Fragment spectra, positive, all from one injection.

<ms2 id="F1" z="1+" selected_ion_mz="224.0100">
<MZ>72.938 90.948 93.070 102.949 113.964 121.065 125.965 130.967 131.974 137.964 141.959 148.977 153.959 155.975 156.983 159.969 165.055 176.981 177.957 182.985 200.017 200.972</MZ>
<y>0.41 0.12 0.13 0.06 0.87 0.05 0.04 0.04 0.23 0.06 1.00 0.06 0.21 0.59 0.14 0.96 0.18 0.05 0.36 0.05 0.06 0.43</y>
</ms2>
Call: Reads as inorganic or metal-containing ion. (p = 0.80). RT 12.1 min.

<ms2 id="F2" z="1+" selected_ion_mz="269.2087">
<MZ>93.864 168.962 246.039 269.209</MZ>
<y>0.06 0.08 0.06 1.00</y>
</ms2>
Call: The ion is C14H30NaO3+. This ion alone may not settle the call. RT 6.3 min.

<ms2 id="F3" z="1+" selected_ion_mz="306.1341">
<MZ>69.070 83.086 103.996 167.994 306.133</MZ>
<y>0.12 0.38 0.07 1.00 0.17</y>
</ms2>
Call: Likely formula C17H23NS2 ([M+H]+, ion C17H24NS2+). (p = 0.84). RT 4.4 min.
Annotated peaks: 69.070 C5H9+; 83.086 C6H11+; 167.994 C7H6NS2+ (loss of C10H18); 306.133 C17H24NS2+ precursor
Chance of each structure for C17H23NS2 [M+H]+: CC1CCC(C(C)C)C(Sc2nc3ccccc3s2)C1, p=14%; 2-(4-tert-butylcyclohexyl)sulfanyl-1,3-benzothiazole, CC(C)(C)C1CCC(Sc2nc3ccccc3s2)CC1, p=5%; not listed, p=81%

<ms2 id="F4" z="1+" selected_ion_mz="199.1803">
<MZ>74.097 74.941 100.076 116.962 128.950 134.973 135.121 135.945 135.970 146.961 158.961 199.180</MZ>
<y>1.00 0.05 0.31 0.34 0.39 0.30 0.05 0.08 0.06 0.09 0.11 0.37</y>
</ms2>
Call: Tentative composition C11H23N2O+. (p = 0.57). RT 0.5 min.
Annotated peaks: 74.097 C4H12N+ (loss of C7H11NO); 100.076 C5H10NO+ (loss of C6H13N); 199.180 C11H23N2O+ precursor
Chance of each structure for C11H22N2O [M+H]+: 3-cyclohexyl-1,1-diethylurea, CCN(CC)C(=O)NC1CCCCC1, p=10%; not listed, p=90%

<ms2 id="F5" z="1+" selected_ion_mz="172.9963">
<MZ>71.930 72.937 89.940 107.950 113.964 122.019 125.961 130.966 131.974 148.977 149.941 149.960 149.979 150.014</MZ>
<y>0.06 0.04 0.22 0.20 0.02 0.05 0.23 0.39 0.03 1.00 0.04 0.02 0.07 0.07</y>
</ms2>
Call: Reads as inorganic or metal-containing ion. (p = 0.80). RT 12.2 min.

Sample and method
Mass spectrometer: Q Exactive
Preparation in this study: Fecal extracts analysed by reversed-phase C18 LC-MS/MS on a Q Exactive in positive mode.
Sample metadata: run type: standard
Study: ONR Primary - Rat - fecal
Repository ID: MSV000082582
